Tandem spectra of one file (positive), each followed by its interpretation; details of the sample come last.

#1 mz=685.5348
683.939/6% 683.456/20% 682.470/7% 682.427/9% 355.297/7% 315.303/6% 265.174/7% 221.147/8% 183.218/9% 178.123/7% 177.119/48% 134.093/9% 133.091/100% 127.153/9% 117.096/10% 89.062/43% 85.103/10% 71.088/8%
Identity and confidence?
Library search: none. No confident formula. Low-mass fragments fit 85.103 C6H13+, 71.088 C5H11+. It comes off at 438 s.

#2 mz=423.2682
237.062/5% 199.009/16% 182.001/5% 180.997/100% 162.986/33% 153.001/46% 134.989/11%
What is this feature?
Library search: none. Tentative formulas, best first: C23H39N2O3S+ 0.15. It comes off at 447 s.

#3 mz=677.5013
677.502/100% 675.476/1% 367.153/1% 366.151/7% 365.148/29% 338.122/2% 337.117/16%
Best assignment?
Ion formula probably C40H69O8+. This ion alone may not settle the call. It comes off at 462 s.

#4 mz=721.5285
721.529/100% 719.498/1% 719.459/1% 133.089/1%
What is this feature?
Ion formula probably C40H74NaO9+. This ion alone may not settle the call. It comes off at 465 s.

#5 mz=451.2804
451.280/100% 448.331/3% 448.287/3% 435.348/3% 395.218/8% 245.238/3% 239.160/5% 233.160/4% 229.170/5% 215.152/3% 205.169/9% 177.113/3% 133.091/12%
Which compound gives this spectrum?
Ion formula probably C27H40NaO4+. This ion alone may not settle the call. It comes off at 472 s.

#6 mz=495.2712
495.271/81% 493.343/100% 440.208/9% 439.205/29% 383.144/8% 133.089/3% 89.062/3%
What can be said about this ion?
Ion formula probably C30H40O4P+. A better scan would help confirm this. It comes off at 482 s.

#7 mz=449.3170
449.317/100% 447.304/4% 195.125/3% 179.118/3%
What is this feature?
Ion formula probably C29H46KO+. This ion alone may not settle the call. It comes off at 479 s.

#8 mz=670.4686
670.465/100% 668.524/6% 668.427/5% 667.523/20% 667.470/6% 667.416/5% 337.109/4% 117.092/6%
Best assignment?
Ion formula probably C38H65NNaO7+. This ion alone may not settle the call. It comes off at 523 s.

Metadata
Source: Homo sapiens
Acquired on: maXis
Preparation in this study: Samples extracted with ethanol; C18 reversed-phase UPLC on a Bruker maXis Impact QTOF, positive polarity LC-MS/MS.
Method: C18 RP-UPLC maXis Impact positive mode
Clinical group: healthy late preterm infant
Material: skin swab
